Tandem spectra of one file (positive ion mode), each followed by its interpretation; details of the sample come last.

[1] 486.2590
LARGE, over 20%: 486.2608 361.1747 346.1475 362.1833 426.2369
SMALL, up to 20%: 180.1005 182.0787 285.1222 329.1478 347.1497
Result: C26H36N3O6+; most likely C26H35N3O6 as [M+H]+. No structure assigned. This scan alone may not settle the call. Confidence 0.70. Retention 376 s.

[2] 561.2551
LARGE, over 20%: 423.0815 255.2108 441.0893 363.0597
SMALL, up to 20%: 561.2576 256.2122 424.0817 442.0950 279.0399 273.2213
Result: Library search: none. Formula: undetermined. Retention 317 s.

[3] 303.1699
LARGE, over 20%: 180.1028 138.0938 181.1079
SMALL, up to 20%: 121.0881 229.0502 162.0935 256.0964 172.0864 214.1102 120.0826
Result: Tentative composition C17H23N2O3+. Confidence 0.66. Retention 305 s.

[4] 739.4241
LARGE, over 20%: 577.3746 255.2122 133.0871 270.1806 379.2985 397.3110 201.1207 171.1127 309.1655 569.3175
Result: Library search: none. Formula: undetermined. Neutral losses: C6H10O5 to 577.3746. Retention 308 s.

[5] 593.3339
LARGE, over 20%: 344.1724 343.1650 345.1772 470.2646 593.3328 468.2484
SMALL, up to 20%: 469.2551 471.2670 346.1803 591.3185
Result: C33H45N4O6+; most likely C33H44N4O6 as [M+H]+. No structure assigned. Likely class: Tetrapyrroles and derivatives. Confidence 0.88. Retention 321 s.
Chance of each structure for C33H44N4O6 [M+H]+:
CCC1=C(C)C(=O)NC1CC1=NC(=Cc2[nH]c(CC3NC(=O)C(CC)C3C)c(C)c2CCC(=O)O)C(CCC(=O)O)=C1C (in silico) 0.12
CCC=C(C)C(Cc1[nH]c(C=C2N=C(CC3NC(=O)C(C)=C3CC)C(C)=C2CCC(=O)O)c(CCC(=O)O)c1C)NC=O 0.04
none of these 0.84

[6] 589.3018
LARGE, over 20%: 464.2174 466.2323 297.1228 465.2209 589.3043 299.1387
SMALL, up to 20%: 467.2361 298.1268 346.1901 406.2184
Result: C33H41N4O6+; most likely C33H40N4O6 as [M+H]+. No structure assigned. Likely class: Tetrapyrroles and derivatives. Confidence 0.79. Retention 364 s.
Chance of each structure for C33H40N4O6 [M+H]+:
CCC1=C(C)C(C=c2[nH]c(=Cc3[nH]c(CC4NC(=O)C(C)=C4CC)c(C)c3CCC(=O)O)c(CCC(=O)O)c2C)=NC1=O 0.47
none of these 0.53

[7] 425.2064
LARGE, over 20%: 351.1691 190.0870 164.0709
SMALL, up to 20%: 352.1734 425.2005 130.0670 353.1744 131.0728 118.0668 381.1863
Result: [M+H]+ of C24H28N2O5; a weak lead is benazepril, CCOC(=O)C(CCc1ccccc1)NC1CCc2ccccc2N(CC(=O)O)C1=O or something close to it. Retention 343 s.

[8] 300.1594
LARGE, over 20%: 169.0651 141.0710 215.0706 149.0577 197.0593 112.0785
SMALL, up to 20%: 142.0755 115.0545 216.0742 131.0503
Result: Tentative composition C18H22NO3+. This spectrum alone may not be enough to confirm it. Confidence 0.63. Retention 389 s.

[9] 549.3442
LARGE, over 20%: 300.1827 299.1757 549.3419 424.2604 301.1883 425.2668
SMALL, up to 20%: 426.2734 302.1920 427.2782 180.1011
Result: C32H45N4O4+; most likely C32H44N4O4 as [M+H]+. No structure assigned. This scan alone may not settle the call. Confidence 0.71. Retention 361 s.

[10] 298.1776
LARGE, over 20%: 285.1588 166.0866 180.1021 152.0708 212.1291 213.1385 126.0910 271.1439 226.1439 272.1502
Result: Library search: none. Formula: undetermined. Fragments with one fitting formula: 152.0708 C8H10NO2+. Retention 324 s.

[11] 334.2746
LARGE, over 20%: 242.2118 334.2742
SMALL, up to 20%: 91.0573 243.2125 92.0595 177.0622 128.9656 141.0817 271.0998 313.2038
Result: Tentative composition C21H36NO2+. Confidence 0.80. Retention 372 s.

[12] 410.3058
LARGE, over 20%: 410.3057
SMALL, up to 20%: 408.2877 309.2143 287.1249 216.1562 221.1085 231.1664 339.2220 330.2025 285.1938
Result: Tentative composition C27H40NO2+. This scan alone may not settle the call. Retention 398 s.

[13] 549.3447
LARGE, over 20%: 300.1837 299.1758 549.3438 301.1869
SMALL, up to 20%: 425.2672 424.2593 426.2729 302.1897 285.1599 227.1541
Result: C32H45N4O4+; most likely C32H44N4O4 as [M+H]+. No structure assigned. This scan alone may not settle the call. Confidence 0.82. Retention 363 s.

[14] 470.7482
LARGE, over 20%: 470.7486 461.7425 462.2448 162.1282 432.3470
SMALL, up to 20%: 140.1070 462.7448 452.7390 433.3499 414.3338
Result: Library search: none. Formula: undetermined. Neutral losses: H2O to 452.7390. Fragments with one fitting formula: 162.1282 C11H16N+. Retention 280 s.

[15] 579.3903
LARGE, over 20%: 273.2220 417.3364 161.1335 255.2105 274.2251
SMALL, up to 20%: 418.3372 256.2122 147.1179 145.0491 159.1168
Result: Likely Timosaponin a1, CC1CCC2(OC1)OC1CC3C4CCC5CC(OC6OC(CO)C(O)C(O)C6O)CCC5(C)C4CCC3(C)C1C2C or a close isomer (C33H54O8, [M+H]+). Confidence 0.72. Retention 374 s.
Chance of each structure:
Timosaponin a1, CC1CCC2(OC1)OC1CC3C4CCC5CC(OC6OC(CO)C(O)C(O)C6O)CCC5(C)C4CCC3(C)C1C2C as [M+H]+ 0.10
Asparagoside B, CC(CCC1(O)OC2CC3C4CCC5CC(O)CCC5(C)C4CCC3(C)C2C1C)COC1OC(CO)C(O)C(O)C1O as [M+H-H2O]+ 0.07
none of these 0.83

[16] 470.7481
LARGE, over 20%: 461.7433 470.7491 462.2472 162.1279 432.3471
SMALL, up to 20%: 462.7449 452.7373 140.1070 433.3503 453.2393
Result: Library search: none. Formula: undetermined. Neutral losses: H2O to 452.7373. Fragments with one fitting formula: 162.1279 C11H16N+. Retention 278 s.

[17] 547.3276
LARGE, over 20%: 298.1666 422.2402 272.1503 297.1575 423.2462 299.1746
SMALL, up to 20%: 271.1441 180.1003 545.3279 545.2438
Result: Tentative composition C32H43N4O4+. This scan alone may not settle the call. Retention 346 s.

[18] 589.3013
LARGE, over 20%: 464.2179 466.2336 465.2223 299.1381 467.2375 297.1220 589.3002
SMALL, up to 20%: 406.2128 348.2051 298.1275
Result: C33H41N4O6+; most likely C33H40N4O6 as [M+H]+. No structure assigned. Confidence 0.83. Retention 366 s.
Chance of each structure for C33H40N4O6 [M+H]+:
CC=C1C(=CC2=NC(=Cc3[nH]c(CC4NC(=O)C(CC)=C4C)c(C)c3CCC(=O)O)C(CCC(=O)O)=C2C)NC(=O)C1C (in silico) 0.13
none of these 0.87

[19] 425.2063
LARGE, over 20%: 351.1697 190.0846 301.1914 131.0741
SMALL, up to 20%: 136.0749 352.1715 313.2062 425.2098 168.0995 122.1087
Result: [M+H]+ of C24H28N2O5; a weak lead is benazepril, CCOC(=O)C(CCc1ccccc1)NC1CCc2ccccc2N(CC(=O)O)C1=O or something close to it. Confidence 0.58. Retention 344 s.
Chance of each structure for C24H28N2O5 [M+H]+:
benazepril, CCOC(=O)C(CCc1ccccc1)NC1CCc2ccccc2N(CC(=O)O)C1=O 0.58
none of these 0.42

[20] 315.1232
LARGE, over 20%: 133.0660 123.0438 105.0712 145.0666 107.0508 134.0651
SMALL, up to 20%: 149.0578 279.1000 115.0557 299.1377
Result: Tentative composition C18H19O5+. This scan alone may not settle the call. Retention 299 s.

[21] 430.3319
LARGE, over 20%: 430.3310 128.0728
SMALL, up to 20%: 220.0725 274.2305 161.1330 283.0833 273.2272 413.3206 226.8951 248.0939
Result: Tentative composition C27H44NO3+. Some main peaks are unassigned, so the spectrum may be mixed. Retention 329 s.

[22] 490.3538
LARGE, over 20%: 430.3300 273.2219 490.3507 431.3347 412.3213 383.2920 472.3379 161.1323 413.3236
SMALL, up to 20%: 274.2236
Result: Tentative composition C29H48NO5+. This scan alone may not settle the call. Retention 370 s.

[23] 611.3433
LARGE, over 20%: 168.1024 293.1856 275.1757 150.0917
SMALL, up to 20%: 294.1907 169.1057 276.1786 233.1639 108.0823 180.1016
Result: C33H47N4O7+; most likely C33H46N4O7 as [M+H]+. No structure assigned. Likely class: Tetrapyrroles and derivatives. This scan alone may not settle the call. Confidence 0.79. Retention 388 s.

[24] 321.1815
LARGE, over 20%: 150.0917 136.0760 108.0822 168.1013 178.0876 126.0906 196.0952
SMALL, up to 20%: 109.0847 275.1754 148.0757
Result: C17H25N2O4+; most likely C17H24N2O4 as [M+H]+. No structure assigned. This scan alone may not settle the call. Confidence 0.83. Retention 304 s.

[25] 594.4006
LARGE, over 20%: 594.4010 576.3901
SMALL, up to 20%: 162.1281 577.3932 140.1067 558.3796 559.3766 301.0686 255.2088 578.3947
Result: Tentative composition C33H56NO8+. This scan alone may not settle the call. Confidence 0.75. Retention 278 s.

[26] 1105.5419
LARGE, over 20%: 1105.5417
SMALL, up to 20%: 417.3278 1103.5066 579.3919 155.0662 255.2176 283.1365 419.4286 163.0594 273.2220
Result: Tentative composition C53H85O24+. This scan alone may not settle the call. Retention 320 s.

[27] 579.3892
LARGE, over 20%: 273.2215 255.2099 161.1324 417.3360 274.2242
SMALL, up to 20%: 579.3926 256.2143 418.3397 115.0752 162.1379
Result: Tentative composition C33H55O8+. This spectrum alone may not be enough to confirm it. Confidence 0.64. Retention 318 s.
Chance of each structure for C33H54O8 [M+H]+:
Timosaponin a1, CC1CCC2(OC1)OC1CC3C4CCC5CC(OC6OC(CO)C(O)C(O)C6O)CCC5(C)C4CCC3(C)C1C2C 0.13
none of these 0.87

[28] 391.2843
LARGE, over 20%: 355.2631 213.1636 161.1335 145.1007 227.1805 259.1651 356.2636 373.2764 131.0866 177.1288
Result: The ion is C24H39O4+. This scan alone may not settle the call. Retention 348 s.

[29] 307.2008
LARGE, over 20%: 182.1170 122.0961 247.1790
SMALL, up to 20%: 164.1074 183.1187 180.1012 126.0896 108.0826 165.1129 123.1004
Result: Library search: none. Formula: undetermined. Neutral losses: C2H4O2 to 247.1790. Fragments with one fitting formula: 164.1074 C10H14NO+, 122.0961 C8H12N+. Retention 344 s.

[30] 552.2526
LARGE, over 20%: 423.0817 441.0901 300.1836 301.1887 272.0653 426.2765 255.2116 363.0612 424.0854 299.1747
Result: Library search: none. Formula: undetermined. Retention 375 s.

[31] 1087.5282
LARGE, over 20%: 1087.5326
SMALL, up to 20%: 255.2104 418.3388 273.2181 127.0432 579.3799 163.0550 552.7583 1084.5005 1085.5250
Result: Tentative composition C51H84NaO23+. Retention 376 s.

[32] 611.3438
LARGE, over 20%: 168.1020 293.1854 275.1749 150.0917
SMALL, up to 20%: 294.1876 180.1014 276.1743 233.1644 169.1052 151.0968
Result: C33H47N4O7+; most likely C33H46N4O7 as [M+H]+. No structure assigned. Confidence 0.82. Retention 390 s.

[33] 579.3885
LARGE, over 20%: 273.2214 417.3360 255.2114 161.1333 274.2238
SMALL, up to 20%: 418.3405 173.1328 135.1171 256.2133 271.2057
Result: Likely Timosaponin a1, CC1CCC2(OC1)OC1CC3C4CCC5CC(OC6OC(CO)C(O)C(O)C6O)CCC5(C)C4CCC3(C)C1C2C or a close isomer (C33H54O8, [M+H]+). Confidence 0.70. Retention 373 s.
Chance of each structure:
Timosaponin a1, CC1CCC2(OC1)OC1CC3C4CCC5CC(OC6OC(CO)C(O)C(O)C6O)CCC5(C)C4CCC3(C)C1C2C as [M+H]+ 0.10
Asparagoside B, CC(CCC1(O)OC2CC3C4CCC5CC(O)CCC5(C)C4CCC3(C)C2C1C)COC1OC(CO)C(O)C(O)C1O as [M+H-H2O]+ 0.07
none of these 0.83

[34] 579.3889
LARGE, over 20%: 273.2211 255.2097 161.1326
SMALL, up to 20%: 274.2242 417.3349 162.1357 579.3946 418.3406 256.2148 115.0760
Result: Likely Timosaponin a1, CC1CCC2(OC1)OC1CC3C4CCC5CC(OC6OC(CO)C(O)C(O)C6O)CCC5(C)C4CCC3(C)C1C2C or a close isomer (C33H54O8, [M+H]+). Confidence 0.71. Retention 317 s.
Chance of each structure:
Timosaponin a1, CC1CCC2(OC1)OC1CC3C4CCC5CC(OC6OC(CO)C(O)C(O)C6O)CCC5(C)C4CCC3(C)C1C2C as [M+H]+ 0.12
Asparagoside B, CC(CCC1(O)OC2CC3C4CCC5CC(O)CCC5(C)C4CCC3(C)C2C1C)COC1OC(CO)C(O)C(O)C1O as [M+H-H2O]+ 0.07
none of these 0.81

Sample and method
Organism: Homo sapiens
Mass spectrometer: maXis
Study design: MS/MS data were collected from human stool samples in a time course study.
Method: maXis instrument, MS/MS
Material: stool
Title: Human Stool Study from Human Stool
